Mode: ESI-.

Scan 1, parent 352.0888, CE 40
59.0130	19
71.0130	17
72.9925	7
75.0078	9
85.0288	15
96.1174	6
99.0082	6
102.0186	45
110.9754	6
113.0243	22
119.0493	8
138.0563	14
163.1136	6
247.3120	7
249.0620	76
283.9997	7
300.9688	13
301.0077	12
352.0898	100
No formula scored well. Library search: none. RT = 4.9 min

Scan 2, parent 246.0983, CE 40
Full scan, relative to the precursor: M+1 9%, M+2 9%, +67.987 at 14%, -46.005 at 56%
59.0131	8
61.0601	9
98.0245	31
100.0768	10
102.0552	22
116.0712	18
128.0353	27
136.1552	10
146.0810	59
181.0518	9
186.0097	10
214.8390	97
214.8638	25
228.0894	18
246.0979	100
Best ion formula, uncertain: C10H16NO6-. Confidence 0.82. RT = 4.9 min.
Peak formulas, by exact mass: 246.0979 C10H16NO6- (precursor); 146.0810 C6H12NO3-; 128.0353 C5H6NO3-; 116.0712 C5H10NO2-; 102.0552 C4H8NO2-; 100.0768 C5H10NO-; 98.0245 C4H4NO2-; 59.0131 C2H3O2-

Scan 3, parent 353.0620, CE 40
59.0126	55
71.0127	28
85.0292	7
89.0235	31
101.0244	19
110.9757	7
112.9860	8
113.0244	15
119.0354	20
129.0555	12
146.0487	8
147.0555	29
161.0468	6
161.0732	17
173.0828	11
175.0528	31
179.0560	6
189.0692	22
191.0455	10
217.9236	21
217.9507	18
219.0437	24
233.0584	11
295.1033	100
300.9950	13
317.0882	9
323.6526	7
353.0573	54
No formula scored well. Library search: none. The spectrum may be mixed. RT = 4.9 min

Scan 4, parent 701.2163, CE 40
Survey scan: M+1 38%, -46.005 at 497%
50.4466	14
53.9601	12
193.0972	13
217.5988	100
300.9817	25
Best ion formula, uncertain: C27H41O21-. Another ion of the same compound would help confirm this. Some main peaks are unassigned, so the spectrum may be mixed. RT = 4.9 min

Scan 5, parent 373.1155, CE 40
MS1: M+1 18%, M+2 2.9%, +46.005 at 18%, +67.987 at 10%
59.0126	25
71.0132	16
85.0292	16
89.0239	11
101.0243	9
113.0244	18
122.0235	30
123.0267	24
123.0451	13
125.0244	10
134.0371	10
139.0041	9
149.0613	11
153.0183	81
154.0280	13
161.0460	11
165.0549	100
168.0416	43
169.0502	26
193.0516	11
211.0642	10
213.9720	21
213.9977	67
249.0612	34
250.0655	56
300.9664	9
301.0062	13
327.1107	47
Best ion formula, uncertain: C16H21O10-. Confidence 0.75. RT = 4.9 min.
Peak formulas, by exact mass: 169.0502 C8H9O4-; 168.0416 C8H8O4-•; 165.0549 C9H9O3-; 153.0183 C7H5O4-; 134.0371 C8H6O2-•; 125.0244 C6H5O3-; 123.0451 C7H7O2-; 113.0244 C5H5O3-; 101.0243 C4H5O3-; 89.0239 C3H5O3-; 85.0292 C4H5O2-; 71.0132 C3H3O2-; 59.0126 C2H3O2-

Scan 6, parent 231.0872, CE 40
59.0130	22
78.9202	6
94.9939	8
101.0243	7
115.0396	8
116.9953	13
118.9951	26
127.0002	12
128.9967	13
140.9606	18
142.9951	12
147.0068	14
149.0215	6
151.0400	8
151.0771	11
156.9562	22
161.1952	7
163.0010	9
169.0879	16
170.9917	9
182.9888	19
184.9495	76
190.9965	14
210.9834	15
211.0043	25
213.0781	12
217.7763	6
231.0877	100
No formula scored well. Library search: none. The spectrum may be mixed. RT = 4.9 min

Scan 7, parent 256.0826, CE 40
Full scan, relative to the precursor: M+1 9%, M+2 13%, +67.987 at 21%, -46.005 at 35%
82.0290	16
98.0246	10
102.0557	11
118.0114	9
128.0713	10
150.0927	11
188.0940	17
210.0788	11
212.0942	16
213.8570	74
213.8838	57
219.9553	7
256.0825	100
Best ion formula, uncertain: C11H14NO6-. Another ion of the same compound would help confirm this. RT = 4.9 min

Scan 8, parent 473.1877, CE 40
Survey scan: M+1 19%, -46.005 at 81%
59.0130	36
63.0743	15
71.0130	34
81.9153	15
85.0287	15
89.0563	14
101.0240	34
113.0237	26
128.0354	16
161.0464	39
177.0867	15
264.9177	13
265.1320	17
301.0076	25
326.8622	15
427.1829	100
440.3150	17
Best ion formula, uncertain: C18H33O14-. Another ion of the same compound would help confirm this. RT = 4.9 min

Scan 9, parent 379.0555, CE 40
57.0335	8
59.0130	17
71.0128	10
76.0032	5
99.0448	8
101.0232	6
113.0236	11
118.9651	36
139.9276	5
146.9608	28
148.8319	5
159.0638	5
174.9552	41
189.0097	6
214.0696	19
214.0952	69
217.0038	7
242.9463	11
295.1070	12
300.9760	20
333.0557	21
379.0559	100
No formula scored well. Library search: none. The spectrum may be mixed. RT = 4.9 min

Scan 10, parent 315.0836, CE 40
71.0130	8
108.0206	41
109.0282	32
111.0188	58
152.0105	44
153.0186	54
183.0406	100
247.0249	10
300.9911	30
Likely formula C12H16N2O8 ([M-H]-, ion C12H15N2O8-). Confidence 0.78. The spectrum may be mixed. RT = 4.9 min.
Ranked candidates for C12H16N2O8 [M-H]-: O=C(O)CCn1c(=O)ccn(C2OC(CO)C(O)C2O)c1=O (in silico) (7%); CCOC(=O)c1cc(=O)[nH]c(=O)n1C1OC(CO)C(O)C1O (7%); COC(=O)c1ncn(C2OC(CO)C(O)C2O)c1C(=O)OC (4%); none of these (82%)
Peak formulas, by exact mass: 183.0406 C7H7N2O4-; 153.0186 C7H5O4-; 152.0105 C7H4O4-•; 111.0188 C4H3N2O2-; 109.0282 C6H5O2-; 108.0206 C6H4O2-•; 71.0130 C3H3O2-

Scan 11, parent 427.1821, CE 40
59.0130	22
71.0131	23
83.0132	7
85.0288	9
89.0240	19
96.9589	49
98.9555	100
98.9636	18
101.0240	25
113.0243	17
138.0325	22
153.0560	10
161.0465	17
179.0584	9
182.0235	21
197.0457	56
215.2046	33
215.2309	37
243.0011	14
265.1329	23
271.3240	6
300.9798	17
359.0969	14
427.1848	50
Best ion formula, uncertain: C17H31O12-. The spectrum may be mixed. RT = 4.9 min

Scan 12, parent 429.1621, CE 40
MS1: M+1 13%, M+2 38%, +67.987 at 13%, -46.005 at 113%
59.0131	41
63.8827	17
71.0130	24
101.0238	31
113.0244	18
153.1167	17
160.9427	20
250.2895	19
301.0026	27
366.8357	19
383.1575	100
Best ion formula, uncertain: C16H29O13-. RT = 4.9 min

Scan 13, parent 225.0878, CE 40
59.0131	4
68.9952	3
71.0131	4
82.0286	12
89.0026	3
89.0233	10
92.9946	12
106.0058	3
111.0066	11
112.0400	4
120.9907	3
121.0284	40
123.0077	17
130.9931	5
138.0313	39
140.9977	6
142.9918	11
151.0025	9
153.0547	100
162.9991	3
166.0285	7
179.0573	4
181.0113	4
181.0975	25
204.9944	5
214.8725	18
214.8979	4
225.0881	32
Best ion formula, uncertain: C10H13N2O4-. The call may need more than this one scan. Confidence 0.74. The spectrum may be mixed. RT = 4.9 min.
Ranked candidates for C10H14N2O4 [M-H]-: Cyclo(Pro-Glu), O=C(O)CCC1NC(=O)C2CCCN2C1=O (31%); none of these (69%)
Peak formulas, by exact mass: 225.0881 C10H13N2O4- (precursor); 181.0975 C9H13N2O2- (CO2 lost); 153.0547 C8H9O3- (C2H4N2O lost); 138.0313 C7H6O3-•; 121.0284 C7H5O2-; 89.0233 C3H5O3-; 82.0286 C4H4NO-; 59.0131 C2H3O2-

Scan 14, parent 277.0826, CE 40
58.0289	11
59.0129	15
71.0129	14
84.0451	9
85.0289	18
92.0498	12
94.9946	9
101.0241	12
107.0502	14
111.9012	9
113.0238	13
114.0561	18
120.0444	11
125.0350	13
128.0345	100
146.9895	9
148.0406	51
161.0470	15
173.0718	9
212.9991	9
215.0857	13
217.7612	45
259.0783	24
No formula scored well. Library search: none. The spectrum may be mixed. RT = 4.9 min

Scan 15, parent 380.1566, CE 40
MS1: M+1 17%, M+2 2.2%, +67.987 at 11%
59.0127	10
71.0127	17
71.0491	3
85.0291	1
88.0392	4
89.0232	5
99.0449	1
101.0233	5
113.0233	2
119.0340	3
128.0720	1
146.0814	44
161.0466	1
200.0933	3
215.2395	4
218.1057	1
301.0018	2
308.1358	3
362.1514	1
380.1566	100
No formula scored well. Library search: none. RT = 4.9 min

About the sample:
Species: Triticum aestivum
MS platform: Thermo Q Exactive HF-X Orbitrap
This injection: extract: 80% methanol; method: negative polarity, C18; strain: Zhoumai 22; material: grain; sample source: wheat grains; cultivar: ZM22
Project: Comparative untargeted metabolomics analysis the wheat grains in cultivars zhengmai 7698 and zhoumai 22
